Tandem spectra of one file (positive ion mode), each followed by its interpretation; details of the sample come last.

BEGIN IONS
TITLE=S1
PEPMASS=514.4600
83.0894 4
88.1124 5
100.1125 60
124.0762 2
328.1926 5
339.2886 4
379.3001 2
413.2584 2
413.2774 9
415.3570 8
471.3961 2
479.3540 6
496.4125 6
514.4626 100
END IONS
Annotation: Ion formula probably C34H60NO2+. Retention 4.3 min.
Structure candidates for C34H59NO2 [M+H]+, most likely first: CNC(CC(C)C)C(=O)OC1CCC2(C)C(=CCC3C2CCC2(C)C(C(C)CCCC(C)C)CCC32)C1 21%; CC(C)CCCCC1CCC2C3CC=C4CC(CC(=O)NCC(C)(C)CCO)CCC4(C)C3CCC12C 7%; CCCCCC(N)C(=O)OC1CCC2(C)C(=CCC3C2CCC2(C)C(C(C)CCCC(C)C)CCC32)C1 6%; CCCCCCNC(=O)CC(C)CCCC(C)C1CCC2C3CC=C4CC(O)CCC4(C)C3CCC12C 3%; something else 63%

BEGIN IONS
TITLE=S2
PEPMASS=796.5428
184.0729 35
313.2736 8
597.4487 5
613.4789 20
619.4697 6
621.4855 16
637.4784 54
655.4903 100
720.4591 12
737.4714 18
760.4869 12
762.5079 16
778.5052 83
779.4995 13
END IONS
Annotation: Neutral losses: C3H9N to 737.4714. Ion formula probably C44H79NO9P+. Retention 4.3 min.

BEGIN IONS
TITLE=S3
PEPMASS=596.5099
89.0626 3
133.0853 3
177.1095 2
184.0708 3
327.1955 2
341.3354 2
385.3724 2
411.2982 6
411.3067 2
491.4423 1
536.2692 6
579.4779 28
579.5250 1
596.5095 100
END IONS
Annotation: Ion formula probably C32H70NO8+. This scan alone may not settle the call. Retention 4.3 min.

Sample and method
Sample origin: Mus musculus
Material: kidney
Health: diabetic
Genotype: db/db
Enos background: +/+
Study: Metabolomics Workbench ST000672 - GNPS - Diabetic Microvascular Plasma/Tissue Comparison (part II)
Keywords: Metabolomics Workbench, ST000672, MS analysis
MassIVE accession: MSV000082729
